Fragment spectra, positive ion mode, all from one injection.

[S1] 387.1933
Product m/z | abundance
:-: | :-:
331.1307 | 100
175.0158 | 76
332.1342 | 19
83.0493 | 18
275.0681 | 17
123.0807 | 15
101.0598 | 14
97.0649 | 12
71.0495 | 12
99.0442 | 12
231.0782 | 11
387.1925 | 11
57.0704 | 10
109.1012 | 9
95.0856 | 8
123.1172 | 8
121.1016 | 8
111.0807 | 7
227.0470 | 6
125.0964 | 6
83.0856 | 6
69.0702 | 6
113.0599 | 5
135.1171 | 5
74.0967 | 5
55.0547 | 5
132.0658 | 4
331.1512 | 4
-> Likely formula C21H26N2O5 ([M+H]+, ion C21H27N2O5+). Estimated probability 0.71. RT = 282 s.
Peak formulas, by exact mass: m/z 55.0547 C4H7+; m/z 57.0704 C4H9+; m/z 69.0702 C5H9+; m/z 71.0495 C4H7O+; m/z 74.0967 C4H12N+; m/z 83.0493 C5H7O+; m/z 83.0856 C6H11+; m/z 95.0856 C7H11+; m/z 97.0649 C6H9O+; m/z 99.0442 C5H7O2+; m/z 101.0598 C5H9O2+; m/z 109.1012 C8H13+; m/z 111.0807 C7H11O+; m/z 113.0599 C6H9O2+; m/z 123.1172 C9H15+; m/z 125.0964 C8H13O+; m/z 132.0658 C5H10NO3+; m/z 135.1171 C10H15+; m/z 275.0681 C13H11N2O5+; m/z 331.1307 C17H19N2O5+ (C4H8 lost); m/z 387.1925 precursor

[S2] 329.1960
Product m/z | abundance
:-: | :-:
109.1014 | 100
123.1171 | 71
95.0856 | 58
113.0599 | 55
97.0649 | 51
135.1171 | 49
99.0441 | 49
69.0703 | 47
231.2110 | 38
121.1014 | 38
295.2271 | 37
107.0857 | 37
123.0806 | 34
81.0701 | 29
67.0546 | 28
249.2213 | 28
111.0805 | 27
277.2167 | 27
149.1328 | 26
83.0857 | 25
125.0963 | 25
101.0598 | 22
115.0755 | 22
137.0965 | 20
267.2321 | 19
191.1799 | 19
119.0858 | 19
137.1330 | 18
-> Tentative composition C17H29O6+. Estimated probability 0.80. RT = 283 s.
Peak formulas, by exact mass: m/z 67.0546 C5H7+; m/z 69.0703 C5H9+; m/z 81.0701 C6H9+; m/z 83.0857 C6H11+; m/z 95.0856 C7H11+; m/z 97.0649 C6H9O+; m/z 99.0441 C5H7O2+; m/z 101.0598 C5H9O2+; m/z 107.0857 C8H11+; m/z 109.1014 C8H13+; m/z 111.0805 C7H11O+; m/z 113.0599 C6H9O2+; m/z 115.0755 C6H11O2+; m/z 119.0858 C9H11+; m/z 123.1171 C9H15+; m/z 125.0963 C8H13O+; m/z 135.1171 C10H15+; m/z 137.0965 C9H13O+; m/z 137.1330 C10H17+; m/z 149.1328 C11H17+; m/z 191.1799 C14H23+

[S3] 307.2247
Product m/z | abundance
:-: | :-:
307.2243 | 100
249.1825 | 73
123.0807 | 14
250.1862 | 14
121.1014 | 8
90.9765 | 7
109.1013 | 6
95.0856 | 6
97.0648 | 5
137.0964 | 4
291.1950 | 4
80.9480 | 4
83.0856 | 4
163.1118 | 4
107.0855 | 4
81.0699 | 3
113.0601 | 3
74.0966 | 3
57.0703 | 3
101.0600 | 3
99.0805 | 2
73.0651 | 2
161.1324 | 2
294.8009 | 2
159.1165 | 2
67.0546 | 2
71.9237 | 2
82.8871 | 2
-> Tentative composition C17H32NaO3+. Estimated probability 0.57. RT = 283 s.
Peak formulas, by exact mass: m/z 57.0703 C4H9+; m/z 81.0699 C6H9+; m/z 83.0856 C6H11+; m/z 95.0856 C7H11+; m/z 97.0648 C6H9O+; m/z 107.0855 C8H11+; m/z 109.1013 C8H13+; m/z 113.0601 C6H9O2+; m/z 137.0964 C9H13O+; m/z 163.1118 C11H15O+; m/z 249.1825 C14H26NaO2+ (C3H6O lost); m/z 291.1950 C16H28NaO3+ (CH4 lost); m/z 307.2243 precursor

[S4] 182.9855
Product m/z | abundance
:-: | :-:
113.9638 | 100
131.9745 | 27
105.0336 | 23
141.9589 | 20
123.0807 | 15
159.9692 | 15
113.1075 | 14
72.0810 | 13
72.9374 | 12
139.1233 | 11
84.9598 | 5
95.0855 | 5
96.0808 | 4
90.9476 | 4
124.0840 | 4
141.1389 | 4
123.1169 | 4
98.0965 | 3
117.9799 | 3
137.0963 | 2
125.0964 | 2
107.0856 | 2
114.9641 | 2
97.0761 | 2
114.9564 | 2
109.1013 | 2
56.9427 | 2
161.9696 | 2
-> Reads as inorganic or metal-containing ion. Estimated probability 0.80. RT = 285 s

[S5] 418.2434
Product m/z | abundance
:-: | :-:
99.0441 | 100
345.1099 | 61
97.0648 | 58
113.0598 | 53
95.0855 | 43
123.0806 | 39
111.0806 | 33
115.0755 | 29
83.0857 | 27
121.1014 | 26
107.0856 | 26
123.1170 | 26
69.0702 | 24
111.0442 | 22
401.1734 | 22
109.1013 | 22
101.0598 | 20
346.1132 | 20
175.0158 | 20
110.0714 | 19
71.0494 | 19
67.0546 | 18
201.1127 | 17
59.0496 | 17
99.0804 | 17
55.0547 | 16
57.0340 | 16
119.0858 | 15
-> Tentative composition C20H36NO8+. Estimated probability 0.77. RT = 286 s.
Peak formulas, by exact mass: m/z 55.0547 C4H7+; m/z 57.0340 C3H5O+; m/z 59.0496 C3H7O+; m/z 67.0546 C5H7+; m/z 69.0702 C5H9+; m/z 71.0494 C4H7O+; m/z 83.0857 C6H11+; m/z 95.0855 C7H11+; m/z 97.0648 C6H9O+; m/z 99.0441 C5H7O2+; m/z 99.0804 C6H11O+; m/z 101.0598 C5H9O2+; m/z 107.0856 C8H11+; m/z 109.1013 C8H13+; m/z 111.0442 C6H7O2+; m/z 111.0806 C7H11O+; m/z 113.0598 C6H9O2+; m/z 115.0755 C6H11O2+; m/z 119.0858 C9H11+; m/z 123.1170 C9H15+; m/z 201.1127 C10H17O4+

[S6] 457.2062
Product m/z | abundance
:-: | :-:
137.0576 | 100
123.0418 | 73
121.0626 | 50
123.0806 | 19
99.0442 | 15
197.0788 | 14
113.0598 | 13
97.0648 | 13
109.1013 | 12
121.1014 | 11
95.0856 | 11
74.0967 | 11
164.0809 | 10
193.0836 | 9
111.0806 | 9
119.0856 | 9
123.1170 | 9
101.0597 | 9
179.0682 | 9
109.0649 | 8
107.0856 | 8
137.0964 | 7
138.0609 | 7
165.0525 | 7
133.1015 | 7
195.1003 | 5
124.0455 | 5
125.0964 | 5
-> Fragments with one fitting formula: 137.0964 C9H13O+, 133.1015 C10H13+, 123.1170 C9H15+, 119.0856 C9H11+, 109.1013 C8H13+, 107.0856 C8H11+, 95.0856 C7H11+, 74.0967 C4H12N+. RT = 287 s

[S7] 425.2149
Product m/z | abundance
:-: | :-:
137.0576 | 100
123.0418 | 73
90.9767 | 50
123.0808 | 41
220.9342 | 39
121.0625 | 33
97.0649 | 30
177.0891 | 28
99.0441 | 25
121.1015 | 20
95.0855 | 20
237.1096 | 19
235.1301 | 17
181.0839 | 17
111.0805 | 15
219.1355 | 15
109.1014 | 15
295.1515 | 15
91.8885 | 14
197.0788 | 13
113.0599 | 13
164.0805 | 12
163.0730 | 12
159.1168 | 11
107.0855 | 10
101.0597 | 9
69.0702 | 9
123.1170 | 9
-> Tentative composition C20H34NaO8+. Estimated probability 0.55. RT = 287 s.
Peak formulas, by exact mass: m/z 69.0702 C5H9+; m/z 95.0855 C7H11+; m/z 97.0649 C6H9O+; m/z 99.0441 C5H7O2+; m/z 101.0597 C5H9O2+; m/z 107.0855 C8H11+; m/z 109.1014 C8H13+; m/z 111.0805 C7H11O+; m/z 113.0599 C6H9O2+; m/z 121.0625 C6H10NaO+; m/z 123.0418 C5H8NaO2+; m/z 123.1170 C9H15+; m/z 137.0576 C6H10NaO2+; m/z 159.1168 C12H15+; m/z 163.0730 C8H12NaO2+; m/z 177.0891 C9H14NaO2+; m/z 181.0839 C8H14NaO3+; m/z 197.0788 C8H14NaO4+; m/z 219.1355 C12H20NaO2+; m/z 235.1301 C12H20NaO3+; m/z 237.1096 C11H18NaO4+; m/z 295.1515 C14H24NaO5+

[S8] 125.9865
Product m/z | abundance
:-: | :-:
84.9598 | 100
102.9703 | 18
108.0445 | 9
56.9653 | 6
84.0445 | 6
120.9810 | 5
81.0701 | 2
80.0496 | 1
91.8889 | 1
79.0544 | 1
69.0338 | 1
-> Likely calcium adduct ion: CaC3H4NO2+. Estimated probability 0.65. RT = 288 s

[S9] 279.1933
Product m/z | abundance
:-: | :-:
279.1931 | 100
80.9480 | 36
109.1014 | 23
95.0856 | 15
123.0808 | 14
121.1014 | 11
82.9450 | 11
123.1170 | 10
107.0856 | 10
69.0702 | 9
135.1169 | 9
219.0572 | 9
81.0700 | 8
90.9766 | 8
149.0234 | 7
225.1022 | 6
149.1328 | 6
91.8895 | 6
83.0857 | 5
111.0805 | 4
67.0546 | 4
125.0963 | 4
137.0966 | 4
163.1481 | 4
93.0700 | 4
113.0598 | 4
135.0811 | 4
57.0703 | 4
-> Likely formula C15H28O3 ([M+Na]+, ion C15H28NaO3+). This ion alone may not settle the call. Estimated probability 0.88. RT = 288 s.
Peak formulas, by exact mass: m/z 57.0703 C4H9+; m/z 67.0546 C5H7+; m/z 69.0702 C5H9+; m/z 81.0700 C6H9+; m/z 83.0857 C6H11+; m/z 93.0700 C7H9+; m/z 95.0856 C7H11+; m/z 107.0856 C8H11+; m/z 109.1014 C8H13+; m/z 111.0805 C7H11O+; m/z 113.0598 C6H9O2+; m/z 123.1170 C9H15+; m/z 125.0963 C8H13O+; m/z 135.0811 C9H11O+; m/z 135.1169 C10H15+; m/z 137.0966 C9H13O+; m/z 149.1328 C11H17+; m/z 163.1481 C12H19+; m/z 279.1931 precursor

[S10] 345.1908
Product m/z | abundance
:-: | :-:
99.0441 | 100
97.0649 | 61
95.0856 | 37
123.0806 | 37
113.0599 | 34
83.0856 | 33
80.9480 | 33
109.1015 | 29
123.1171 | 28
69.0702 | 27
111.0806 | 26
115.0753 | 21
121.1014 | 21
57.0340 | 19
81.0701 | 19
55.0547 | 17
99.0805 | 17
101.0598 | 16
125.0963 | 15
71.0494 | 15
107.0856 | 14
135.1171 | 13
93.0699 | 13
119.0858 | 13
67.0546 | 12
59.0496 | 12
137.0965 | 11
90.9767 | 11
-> Tentative composition C17H29O7+. Estimated probability 0.75. RT = 289 s.
Peak formulas, by exact mass: m/z 55.0547 C4H7+; m/z 57.0340 C3H5O+; m/z 59.0496 C3H7O+; m/z 67.0546 C5H7+; m/z 69.0702 C5H9+; m/z 71.0494 C4H7O+; m/z 81.0701 C6H9+; m/z 83.0856 C6H11+; m/z 93.0699 C7H9+; m/z 95.0856 C7H11+; m/z 97.0649 C6H9O+; m/z 99.0441 C5H7O2+; m/z 99.0805 C6H11O+; m/z 101.0598 C5H9O2+; m/z 107.0856 C8H11+; m/z 109.1015 C8H13+; m/z 111.0806 C7H11O+; m/z 113.0599 C6H9O2+; m/z 115.0753 C6H11O2+; m/z 119.0858 C9H11+; m/z 123.1171 C9H15+; m/z 125.0963 C8H13O+; m/z 135.1171 C10H15+; m/z 137.0965 C9H13O+

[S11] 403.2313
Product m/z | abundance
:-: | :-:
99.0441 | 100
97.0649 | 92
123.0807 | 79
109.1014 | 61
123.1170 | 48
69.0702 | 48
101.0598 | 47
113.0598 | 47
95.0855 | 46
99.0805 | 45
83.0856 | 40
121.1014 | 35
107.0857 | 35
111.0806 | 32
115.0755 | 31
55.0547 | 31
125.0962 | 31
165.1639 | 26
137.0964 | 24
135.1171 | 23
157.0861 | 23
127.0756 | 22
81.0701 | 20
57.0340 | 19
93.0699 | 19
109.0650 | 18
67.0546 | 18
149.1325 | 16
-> Fragments with one fitting formula: 165.1639 C12H21+, 149.1325 C11H17+, 137.0964 C9H13O+, 135.1171 C10H15+, 127.0756 C7H11O2+, 123.1170 C9H15+, 111.0806 C7H11O+, 109.1014 C8H13+, 109.0650 C7H9O+, 107.0857 C8H11+, 95.0855 C7H11+, 93.0699 C7H9+, 83.0856 C6H11+, 81.0701 C6H9+, 69.0702 C5H9+, 67.0546 C5H7+, 57.0340 C3H5O+, 55.0547 C4H7+. RT = 291 s

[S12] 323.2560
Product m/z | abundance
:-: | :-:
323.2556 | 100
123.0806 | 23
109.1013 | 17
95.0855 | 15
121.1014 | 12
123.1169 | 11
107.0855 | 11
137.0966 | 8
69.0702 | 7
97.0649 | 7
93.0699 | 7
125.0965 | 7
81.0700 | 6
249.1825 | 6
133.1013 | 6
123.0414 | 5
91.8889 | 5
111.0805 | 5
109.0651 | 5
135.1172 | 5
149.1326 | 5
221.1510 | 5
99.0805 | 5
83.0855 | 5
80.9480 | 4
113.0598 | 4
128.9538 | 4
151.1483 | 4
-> Tentative formulas, best first: C18H36NaO3+ 0.11. Fragments with one fitting formula: 123.1169 C9H15+, 109.1013 C8H13+, 109.0651 C7H9O+, 107.0855 C8H11+, 95.0855 C7H11+, 93.0699 C7H9+, 83.0855 C6H11+, 81.0700 C6H9+, 69.0702 C5H9+. RT = 292 s

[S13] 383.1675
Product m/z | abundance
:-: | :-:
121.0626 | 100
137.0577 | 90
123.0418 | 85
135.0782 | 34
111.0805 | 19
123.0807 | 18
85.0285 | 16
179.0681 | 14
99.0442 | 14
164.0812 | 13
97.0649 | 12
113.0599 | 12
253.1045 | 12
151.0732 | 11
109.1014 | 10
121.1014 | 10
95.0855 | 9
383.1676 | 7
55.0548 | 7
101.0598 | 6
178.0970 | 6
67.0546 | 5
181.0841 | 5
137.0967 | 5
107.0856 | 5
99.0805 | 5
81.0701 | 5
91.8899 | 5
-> Likely formula C17H28O8 ([M+Na]+, ion C17H28NaO8+). Estimated probability 0.87. RT = 292 s.
Peak formulas, by exact mass: m/z 55.0548 C4H7+; m/z 67.0546 C5H7+; m/z 81.0701 C6H9+; m/z 85.0285 C4H5O2+; m/z 95.0855 C7H11+; m/z 97.0649 C6H9O+; m/z 99.0442 C5H7O2+; m/z 99.0805 C6H11O+; m/z 101.0598 C5H9O2+; m/z 107.0856 C8H11+; m/z 109.1014 C8H13+; m/z 111.0805 C7H11O+; m/z 113.0599 C6H9O2+; m/z 121.0626 C6H10NaO+; m/z 123.0418 C5H8NaO2+; m/z 135.0782 C7H12NaO+; m/z 137.0577 C6H10NaO2+; m/z 137.0967 C9H13O+; m/z 151.0732 C7H12NaO2+; m/z 179.0681 C8H12NaO3+; m/z 181.0841 C8H14NaO3+; m/z 253.1045 C11H18NaO5+; m/z 383.1676 precursor

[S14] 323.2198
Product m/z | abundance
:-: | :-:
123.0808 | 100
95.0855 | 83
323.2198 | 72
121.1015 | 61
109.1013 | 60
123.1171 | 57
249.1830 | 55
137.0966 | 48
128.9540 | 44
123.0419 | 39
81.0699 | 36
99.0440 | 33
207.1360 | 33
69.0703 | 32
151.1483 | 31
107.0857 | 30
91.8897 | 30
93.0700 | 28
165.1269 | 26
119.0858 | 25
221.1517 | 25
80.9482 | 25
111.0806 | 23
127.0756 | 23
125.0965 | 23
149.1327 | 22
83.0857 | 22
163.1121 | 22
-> Tentative composition C14H31N2O6+. The call may need more than this one scan. Estimated probability 0.65. RT = 293 s.
Structure candidates for C7H16NO3 [2M+H]+, most likely first: 0.12 Carnitine, C[N+](C)(C)CC(O)CC(=O)O; 0.88 something else
Peak formulas, by exact mass: m/z 69.0703 C5H9+; m/z 81.0699 C6H9+; m/z 83.0857 C6H11+; m/z 93.0700 C7H9+; m/z 95.0855 C7H11+; m/z 99.0440 C5H7O2+; m/z 107.0857 C8H11+; m/z 109.1013 C8H13+; m/z 111.0806 C7H11O+; m/z 119.0858 C9H11+; m/z 123.1171 C9H15+; m/z 125.0965 C8H13O+; m/z 127.0756 C7H11O2+; m/z 137.0966 C9H13O+; m/z 149.1327 C11H17+; m/z 151.1483 C11H19+; m/z 163.1121 C11H15O+; m/z 165.1269 C11H17O+; m/z 323.2198 precursor

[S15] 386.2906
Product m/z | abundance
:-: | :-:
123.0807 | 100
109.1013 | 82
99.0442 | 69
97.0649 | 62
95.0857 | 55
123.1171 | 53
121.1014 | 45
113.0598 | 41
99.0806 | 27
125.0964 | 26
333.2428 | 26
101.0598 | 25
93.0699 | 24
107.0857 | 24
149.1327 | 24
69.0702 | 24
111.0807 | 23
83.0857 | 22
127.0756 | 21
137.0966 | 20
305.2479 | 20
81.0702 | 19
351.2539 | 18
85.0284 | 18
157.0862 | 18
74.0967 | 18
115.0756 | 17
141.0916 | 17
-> Likely formula C21H36O5 ([M+NH4]+, ion C21H40NO5+). Estimated probability 0.74. RT = 294 s.
Structure candidates for C21H36O5 [M+NH4]+, most likely first: 0.16 CCC1OC(=O)C(C)C(O)C(C)C(O)C(C)CC(C)C(=O)C(C)=CC1C; 0.84 something else
Peak formulas, by exact mass: m/z 69.0702 C5H9+; m/z 81.0702 C6H9+; m/z 83.0857 C6H11+; m/z 85.0284 C4H5O2+; m/z 93.0699 C7H9+; m/z 95.0857 C7H11+; m/z 97.0649 C6H9O+; m/z 99.0442 C5H7O2+; m/z 99.0806 C6H11O+; m/z 101.0598 C5H9O2+; m/z 107.0857 C8H11+; m/z 109.1013 C8H13+; m/z 111.0807 C7H11O+; m/z 113.0598 C6H9O2+; m/z 115.0756 C6H11O2+; m/z 123.1171 C9H15+; m/z 125.0964 C8H13O+; m/z 127.0756 C7H11O2+; m/z 137.0966 C9H13O+; m/z 141.0916 C8H13O2+; m/z 149.1327 C11H17+; m/z 157.0862 C8H13O3+; m/z 305.2479 C20H33O2+ (CH7NO3 lost); m/z 333.2428 C21H33O3+ (2 H2O + NH3 lost); m/z 351.2539 C21H35O4+ (H2O + NH3 lost)

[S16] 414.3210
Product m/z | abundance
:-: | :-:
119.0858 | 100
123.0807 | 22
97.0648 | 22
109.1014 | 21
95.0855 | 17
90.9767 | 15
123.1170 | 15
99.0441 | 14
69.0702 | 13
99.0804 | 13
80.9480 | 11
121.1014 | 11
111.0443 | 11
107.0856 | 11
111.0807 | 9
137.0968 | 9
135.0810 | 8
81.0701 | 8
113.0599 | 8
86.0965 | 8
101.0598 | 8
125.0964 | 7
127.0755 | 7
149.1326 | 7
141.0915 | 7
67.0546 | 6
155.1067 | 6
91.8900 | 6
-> Likely formula C23H40O5 ([M+NH4]+, ion C23H44NO5+). Estimated probability 0.73. RT = 297 s.
Peak formulas, by exact mass: m/z 67.0546 C5H7+; m/z 69.0702 C5H9+; m/z 81.0701 C6H9+; m/z 95.0855 C7H11+; m/z 97.0648 C6H9O+; m/z 99.0441 C5H7O2+; m/z 99.0804 C6H11O+; m/z 101.0598 C5H9O2+; m/z 107.0856 C8H11+; m/z 109.1014 C8H13+; m/z 111.0443 C6H7O2+; m/z 111.0807 C7H11O+; m/z 113.0599 C6H9O2+; m/z 119.0858 C9H11+; m/z 123.1170 C9H15+; m/z 125.0964 C8H13O+; m/z 127.0755 C7H11O2+; m/z 135.0810 C9H11O+; m/z 137.0968 C9H13O+; m/z 141.0915 C8H13O2+; m/z 149.1326 C11H17+; m/z 155.1067 C9H15O2+

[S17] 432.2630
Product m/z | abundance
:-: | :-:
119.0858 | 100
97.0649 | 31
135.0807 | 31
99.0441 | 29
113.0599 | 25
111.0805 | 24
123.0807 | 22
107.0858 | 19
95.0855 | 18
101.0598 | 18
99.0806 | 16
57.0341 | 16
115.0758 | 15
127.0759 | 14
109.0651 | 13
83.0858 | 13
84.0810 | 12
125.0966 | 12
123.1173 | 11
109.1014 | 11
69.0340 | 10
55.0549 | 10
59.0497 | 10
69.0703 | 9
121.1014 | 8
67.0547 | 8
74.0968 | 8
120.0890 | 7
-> Fragments with one fitting formula: 135.0807 C9H11O+, 127.0759 C7H11O2+, 125.0966 C8H13O+, 123.1173 C9H15+, 119.0858 C9H11+, 115.0758 C6H11O2+, 113.0599 C6H9O2+, 109.1014 C8H13+, 109.0651 C7H9O+, 107.0858 C8H11+, 99.0806 C6H11O+, 95.0855 C7H11+, 84.0810 C5H10N+, 83.0858 C6H11+, 74.0968 C4H12N+, 69.0703 C5H9+, 69.0340 C4H5O+, 67.0547 C5H7+, 59.0497 C3H7O+, 57.0341 C3H5O+, 55.0549 C4H7+. RT = 298 s

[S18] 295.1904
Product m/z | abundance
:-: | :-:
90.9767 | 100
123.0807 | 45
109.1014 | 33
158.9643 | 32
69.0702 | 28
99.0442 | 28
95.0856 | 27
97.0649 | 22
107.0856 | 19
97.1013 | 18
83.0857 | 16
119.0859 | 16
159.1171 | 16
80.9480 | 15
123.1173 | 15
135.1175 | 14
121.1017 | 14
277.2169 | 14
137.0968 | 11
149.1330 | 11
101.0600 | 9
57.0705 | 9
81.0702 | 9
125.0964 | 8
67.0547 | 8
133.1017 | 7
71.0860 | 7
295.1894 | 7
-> Tentative composition C17H27O4+. Estimated probability 0.76. RT = 300 s.
Peak formulas, by exact mass: m/z 57.0705 C4H9+; m/z 67.0547 C5H7+; m/z 69.0702 C5H9+; m/z 71.0860 C5H11+; m/z 81.0702 C6H9+; m/z 83.0857 C6H11+; m/z 95.0856 C7H11+; m/z 97.0649 C6H9O+; m/z 97.1013 C7H13+; m/z 99.0442 C5H7O2+; m/z 101.0600 C5H9O2+; m/z 107.0856 C8H11+; m/z 109.1014 C8H13+; m/z 119.0859 C9H11+; m/z 123.1173 C9H15+; m/z 125.0964 C8H13O+; m/z 133.1017 C10H13+; m/z 135.1175 C10H15+; m/z 137.0968 C9H13O+; m/z 149.1330 C11H17+; m/z 159.1171 C12H15+; m/z 295.1894 precursor

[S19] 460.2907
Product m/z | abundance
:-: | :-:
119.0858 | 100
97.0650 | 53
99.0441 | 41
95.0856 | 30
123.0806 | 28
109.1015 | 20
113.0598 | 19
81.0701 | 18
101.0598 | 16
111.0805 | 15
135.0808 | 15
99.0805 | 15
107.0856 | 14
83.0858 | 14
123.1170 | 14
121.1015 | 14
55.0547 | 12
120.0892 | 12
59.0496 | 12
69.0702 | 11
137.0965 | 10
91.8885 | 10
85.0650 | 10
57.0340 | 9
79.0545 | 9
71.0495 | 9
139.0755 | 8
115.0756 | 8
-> Likely formula C23H38O8 ([M+NH4]+, ion C23H42NO8+). This scan alone may not settle the call. Estimated probability 0.75. RT = 300 s.
Peak formulas, by exact mass: m/z 55.0547 C4H7+; m/z 57.0340 C3H5O+; m/z 59.0496 C3H7O+; m/z 69.0702 C5H9+; m/z 71.0495 C4H7O+; m/z 79.0545 C6H7+; m/z 81.0701 C6H9+; m/z 83.0858 C6H11+; m/z 85.0650 C5H9O+; m/z 95.0856 C7H11+; m/z 97.0650 C6H9O+; m/z 99.0441 C5H7O2+; m/z 99.0805 C6H11O+; m/z 101.0598 C5H9O2+; m/z 107.0856 C8H11+; m/z 109.1015 C8H13+; m/z 111.0805 C7H11O+; m/z 113.0598 C6H9O2+; m/z 115.0756 C6H11O2+; m/z 119.0858 C9H11+; m/z 123.1170 C9H15+; m/z 135.0808 C9H11O+; m/z 137.0965 C9H13O+; m/z 139.0755 C8H11O2+

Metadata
Sample origin: Mus musculus
Mass spectrometer: Q Exactive
Treatment: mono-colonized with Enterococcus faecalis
Material: feces
Title: Mono-Colonized GF Reporter Mice
Keywords: Germ-free, Mouse
MassIVE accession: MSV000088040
